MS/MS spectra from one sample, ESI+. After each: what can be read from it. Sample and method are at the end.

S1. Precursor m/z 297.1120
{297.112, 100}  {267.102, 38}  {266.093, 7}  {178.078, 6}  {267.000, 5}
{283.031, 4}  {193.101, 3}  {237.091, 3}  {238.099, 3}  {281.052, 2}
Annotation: No formula scored well. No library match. Retention time: 3.3 min.

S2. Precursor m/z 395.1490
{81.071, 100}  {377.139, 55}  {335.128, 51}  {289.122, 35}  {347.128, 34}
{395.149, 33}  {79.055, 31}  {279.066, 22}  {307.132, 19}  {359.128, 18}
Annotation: No formula scored well. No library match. Retention time: 3.3 min.

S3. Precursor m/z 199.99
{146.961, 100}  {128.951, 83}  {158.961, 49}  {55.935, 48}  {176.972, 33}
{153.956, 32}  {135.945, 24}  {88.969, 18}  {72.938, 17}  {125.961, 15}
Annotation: Likely inorganic or metal-containing ion. Retention time: 3.2 min.

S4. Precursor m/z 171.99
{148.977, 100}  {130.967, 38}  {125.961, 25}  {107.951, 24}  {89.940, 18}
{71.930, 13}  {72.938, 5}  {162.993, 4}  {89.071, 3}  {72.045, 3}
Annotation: Likely inorganic or metal-containing ion. Retention time: 3.3 min.

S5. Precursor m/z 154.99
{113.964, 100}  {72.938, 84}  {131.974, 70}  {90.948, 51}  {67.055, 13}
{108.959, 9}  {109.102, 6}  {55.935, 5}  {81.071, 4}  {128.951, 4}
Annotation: Likely inorganic or metal-containing ion. Retention time: 3.3 min.

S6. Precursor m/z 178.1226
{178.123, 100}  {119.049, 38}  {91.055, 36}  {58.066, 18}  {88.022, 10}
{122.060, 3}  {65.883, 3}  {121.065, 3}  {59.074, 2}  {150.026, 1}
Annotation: By mass alone: 122.060 C7H8NO+, 121.065 C8H9O+, 91.055 C7H7+. No formula scored well. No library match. Retention time: 3.4 min.

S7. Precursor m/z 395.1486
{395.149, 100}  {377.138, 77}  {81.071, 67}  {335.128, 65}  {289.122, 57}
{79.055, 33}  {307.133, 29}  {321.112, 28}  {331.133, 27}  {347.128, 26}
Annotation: No formula scored well. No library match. Retention time: 3.3 min.

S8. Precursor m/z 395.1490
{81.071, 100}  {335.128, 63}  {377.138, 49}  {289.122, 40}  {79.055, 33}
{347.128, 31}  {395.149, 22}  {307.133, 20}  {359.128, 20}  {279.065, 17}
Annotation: No formula scored well. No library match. Retention time: 3.4 min.

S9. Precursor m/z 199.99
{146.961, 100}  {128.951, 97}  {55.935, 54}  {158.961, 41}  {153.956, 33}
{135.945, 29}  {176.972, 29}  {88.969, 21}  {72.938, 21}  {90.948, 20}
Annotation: Likely inorganic or metal-containing ion. Retention time: 3.2 min.

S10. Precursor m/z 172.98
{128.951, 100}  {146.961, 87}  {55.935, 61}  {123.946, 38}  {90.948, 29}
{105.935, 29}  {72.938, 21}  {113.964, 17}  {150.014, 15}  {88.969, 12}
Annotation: Likely inorganic or metal-containing ion. Retention time: 3.2 min.

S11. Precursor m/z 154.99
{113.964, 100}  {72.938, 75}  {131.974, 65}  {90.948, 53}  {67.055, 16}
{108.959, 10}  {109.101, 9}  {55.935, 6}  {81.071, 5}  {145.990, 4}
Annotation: Likely inorganic or metal-containing ion. Retention time: 3.2 min.

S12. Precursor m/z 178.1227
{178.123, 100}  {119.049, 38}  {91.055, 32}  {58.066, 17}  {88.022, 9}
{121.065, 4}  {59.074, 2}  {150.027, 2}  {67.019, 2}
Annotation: By mass alone: 121.065 C8H9O+, 91.055 C7H7+. No formula scored well. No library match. Retention time: 3.2 min.

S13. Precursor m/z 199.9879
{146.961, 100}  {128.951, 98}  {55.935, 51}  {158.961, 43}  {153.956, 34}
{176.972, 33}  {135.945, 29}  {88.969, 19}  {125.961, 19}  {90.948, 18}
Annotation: Likely inorganic or metal-containing ion. Retention time: 3.3 min.

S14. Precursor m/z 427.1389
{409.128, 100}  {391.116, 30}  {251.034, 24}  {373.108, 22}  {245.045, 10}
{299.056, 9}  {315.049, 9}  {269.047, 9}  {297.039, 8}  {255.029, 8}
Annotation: No formula scored well. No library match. Retention time: 3.2 min.

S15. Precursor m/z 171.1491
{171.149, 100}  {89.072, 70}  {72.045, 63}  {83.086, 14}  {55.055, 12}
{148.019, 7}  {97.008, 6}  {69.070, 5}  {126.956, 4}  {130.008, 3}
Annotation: By mass alone: 89.072 C3H9N2O+, 69.070 C5H9+. No formula scored well. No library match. Retention time: 3.4 min.

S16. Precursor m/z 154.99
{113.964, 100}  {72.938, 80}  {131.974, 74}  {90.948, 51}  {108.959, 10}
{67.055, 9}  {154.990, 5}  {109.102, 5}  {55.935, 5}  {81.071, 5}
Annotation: Likely inorganic or metal-containing ion. Retention time: 3.2 min.

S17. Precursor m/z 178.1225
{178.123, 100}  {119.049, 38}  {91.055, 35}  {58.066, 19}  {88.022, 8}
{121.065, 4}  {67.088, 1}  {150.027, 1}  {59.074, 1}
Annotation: By mass alone: 121.065 C8H9O+, 91.055 C7H7+. No formula scored well. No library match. Retention time: 3.2 min.

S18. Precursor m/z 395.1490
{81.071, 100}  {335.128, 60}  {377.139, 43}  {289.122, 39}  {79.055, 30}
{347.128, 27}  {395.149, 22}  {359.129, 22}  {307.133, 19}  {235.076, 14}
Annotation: No formula scored well. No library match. Retention time: 3.4 min.

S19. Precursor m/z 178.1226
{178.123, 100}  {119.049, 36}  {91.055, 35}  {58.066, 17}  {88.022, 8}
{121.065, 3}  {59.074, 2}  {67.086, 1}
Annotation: By mass alone: 121.065 C8H9O+, 91.055 C7H7+. No formula scored well. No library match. Retention time: 3.3 min.

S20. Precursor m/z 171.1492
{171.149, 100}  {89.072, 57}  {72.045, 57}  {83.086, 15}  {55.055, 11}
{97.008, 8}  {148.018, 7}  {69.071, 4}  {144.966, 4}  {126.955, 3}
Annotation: By mass alone: 89.072 C3H9N2O+, 83.086 C6H11+. No formula scored well. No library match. Retention time: 3.3 min.

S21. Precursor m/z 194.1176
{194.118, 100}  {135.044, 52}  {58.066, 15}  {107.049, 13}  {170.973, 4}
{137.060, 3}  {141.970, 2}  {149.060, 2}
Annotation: By mass alone: 107.049 C7H7O+. No formula scored well. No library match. Retention time: 3.3 min.

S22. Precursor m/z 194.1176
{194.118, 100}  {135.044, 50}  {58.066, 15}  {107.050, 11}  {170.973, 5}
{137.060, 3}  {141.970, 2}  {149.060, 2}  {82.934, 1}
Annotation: By mass alone: 107.050 C7H7O+. No formula scored well. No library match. Retention time: 3.2 min.

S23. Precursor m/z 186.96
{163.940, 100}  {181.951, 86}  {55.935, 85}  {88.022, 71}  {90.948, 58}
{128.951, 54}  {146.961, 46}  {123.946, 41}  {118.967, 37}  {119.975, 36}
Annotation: Likely inorganic or metal-containing ion. Retention time: 3.2 min.

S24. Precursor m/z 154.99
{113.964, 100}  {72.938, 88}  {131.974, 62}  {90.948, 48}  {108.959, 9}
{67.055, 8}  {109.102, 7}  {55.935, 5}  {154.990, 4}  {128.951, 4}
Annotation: Likely inorganic or metal-containing ion. Retention time: 3.3 min.

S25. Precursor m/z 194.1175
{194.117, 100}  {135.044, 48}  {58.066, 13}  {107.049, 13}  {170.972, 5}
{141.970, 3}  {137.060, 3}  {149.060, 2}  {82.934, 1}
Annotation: By mass alone: 107.049 C7H7O+. No formula scored well. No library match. Retention time: 3.2 min.

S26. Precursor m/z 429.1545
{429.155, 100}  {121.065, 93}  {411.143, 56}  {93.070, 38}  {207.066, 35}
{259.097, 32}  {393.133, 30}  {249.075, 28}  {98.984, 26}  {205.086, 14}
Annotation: By mass alone: 121.065 C8H9O+, 93.070 C7H9+. No formula scored well. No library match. Retention time: 3.2 min.

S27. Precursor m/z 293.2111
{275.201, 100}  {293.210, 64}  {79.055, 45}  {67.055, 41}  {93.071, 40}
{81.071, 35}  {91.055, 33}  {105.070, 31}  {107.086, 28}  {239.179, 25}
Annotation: By mass alone: 107.086 C8H11+, 105.070 C8H9+, 93.071 C7H9+, 91.055 C7H7+. No formula scored well. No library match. Retention time: 3.2 min.

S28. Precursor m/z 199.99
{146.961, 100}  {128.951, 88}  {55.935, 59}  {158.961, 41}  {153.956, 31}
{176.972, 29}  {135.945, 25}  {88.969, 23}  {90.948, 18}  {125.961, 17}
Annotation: Likely inorganic or metal-containing ion. Retention time: 3.3 min.

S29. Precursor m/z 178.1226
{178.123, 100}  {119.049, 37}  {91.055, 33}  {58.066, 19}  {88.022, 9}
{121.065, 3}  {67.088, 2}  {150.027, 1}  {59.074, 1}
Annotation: By mass alone: 121.065 C8H9O+, 91.055 C7H7+. No formula scored well. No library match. Retention time: 3.3 min.

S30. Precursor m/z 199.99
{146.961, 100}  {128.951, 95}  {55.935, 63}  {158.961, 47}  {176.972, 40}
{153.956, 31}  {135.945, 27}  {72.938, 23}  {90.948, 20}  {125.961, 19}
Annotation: Likely inorganic or metal-containing ion. Retention time: 3.3 min.

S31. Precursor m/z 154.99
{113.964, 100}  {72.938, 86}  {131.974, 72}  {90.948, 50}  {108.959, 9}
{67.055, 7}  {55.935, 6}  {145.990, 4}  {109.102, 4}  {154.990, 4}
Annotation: Likely inorganic or metal-containing ion. Retention time: 3.4 min.

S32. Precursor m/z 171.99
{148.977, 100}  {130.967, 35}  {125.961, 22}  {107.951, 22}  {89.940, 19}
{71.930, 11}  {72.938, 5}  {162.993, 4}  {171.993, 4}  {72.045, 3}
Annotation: Likely inorganic or metal-containing ion. Retention time: 3.2 min.

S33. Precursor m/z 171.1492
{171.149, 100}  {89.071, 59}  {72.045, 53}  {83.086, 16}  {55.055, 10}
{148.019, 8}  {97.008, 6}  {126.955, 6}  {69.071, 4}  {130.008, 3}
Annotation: By mass alone: 89.071 C3H9N2O+, 83.086 C6H11+. No formula scored well. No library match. Retention time: 3.2 min.

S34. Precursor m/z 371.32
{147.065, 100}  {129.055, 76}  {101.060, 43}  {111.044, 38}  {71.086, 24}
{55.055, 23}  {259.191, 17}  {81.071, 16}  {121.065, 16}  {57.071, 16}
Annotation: By mass alone: 147.065 C6H11O4+, 129.055 C6H9O3+, 121.065 C8H9O+, 111.044 C6H7O2+, 101.060 C5H9O2+. No formula scored well. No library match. Retention time: 3.3 min.

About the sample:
Organism: Epicoccum nigrum
Mass spectrometer: Q Exactive Plus
Preparation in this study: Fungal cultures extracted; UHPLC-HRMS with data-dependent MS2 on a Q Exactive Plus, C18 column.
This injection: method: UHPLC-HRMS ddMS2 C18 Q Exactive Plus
Data set: environmental fungi dataset 01
Tags: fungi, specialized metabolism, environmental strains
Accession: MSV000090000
